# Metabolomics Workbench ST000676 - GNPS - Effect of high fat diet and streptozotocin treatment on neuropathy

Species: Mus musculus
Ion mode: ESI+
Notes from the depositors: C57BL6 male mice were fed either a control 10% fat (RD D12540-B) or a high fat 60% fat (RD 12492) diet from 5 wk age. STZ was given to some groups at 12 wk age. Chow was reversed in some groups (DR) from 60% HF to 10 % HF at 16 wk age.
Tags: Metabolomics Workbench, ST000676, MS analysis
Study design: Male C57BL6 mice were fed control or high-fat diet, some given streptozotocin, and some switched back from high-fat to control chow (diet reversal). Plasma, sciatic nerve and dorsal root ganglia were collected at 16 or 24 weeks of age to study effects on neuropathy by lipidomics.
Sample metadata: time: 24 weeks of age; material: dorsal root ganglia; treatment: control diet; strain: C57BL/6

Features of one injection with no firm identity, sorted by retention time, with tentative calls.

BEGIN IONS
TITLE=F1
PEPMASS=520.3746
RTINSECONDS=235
520.3753 100 precursor
348.3610 16 C24H46N+
502.3678 11 C27H53NO5P+ loss of H2O
366.3728 7 C24H48NO+
155.0084 4
503.3218 3
130.1594 3 C8H20N+
503.2989 3
503.3445 2
133.0856 2
129.0999 2
130.0966 2
503.4012 2
477.3336 2 C25H50O6P+ loss of C2H5N
242.2813 2
503.4297 1
503.3537 1
479.2457 1
109.1026 1
485.3024 1
460.2740 1
221.1341 1
END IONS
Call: A weak lead: LPE O-22:2, C27H54NO6P, [M+H]+.

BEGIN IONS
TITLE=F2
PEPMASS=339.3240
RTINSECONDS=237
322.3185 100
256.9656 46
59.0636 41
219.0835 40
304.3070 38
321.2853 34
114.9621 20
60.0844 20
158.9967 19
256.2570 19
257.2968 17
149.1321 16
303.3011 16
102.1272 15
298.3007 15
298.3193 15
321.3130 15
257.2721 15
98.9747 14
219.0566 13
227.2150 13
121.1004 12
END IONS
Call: Mass differences fit H2O to 321.3130. By mass alone: 121.1004 C9H13+, 102.1272 C6H16N+. No formula scored well. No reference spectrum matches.

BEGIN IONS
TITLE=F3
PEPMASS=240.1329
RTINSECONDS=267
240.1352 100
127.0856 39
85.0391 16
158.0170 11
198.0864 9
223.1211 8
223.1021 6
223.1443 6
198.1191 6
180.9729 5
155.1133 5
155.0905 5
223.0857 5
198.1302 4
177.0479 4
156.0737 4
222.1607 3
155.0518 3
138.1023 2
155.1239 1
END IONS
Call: Mass differences fit C3H6 to 198.0864. By mass alone: 138.1023 C7H12N3+, 85.0391 C3H5N2O+. No formula scored well. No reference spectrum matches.
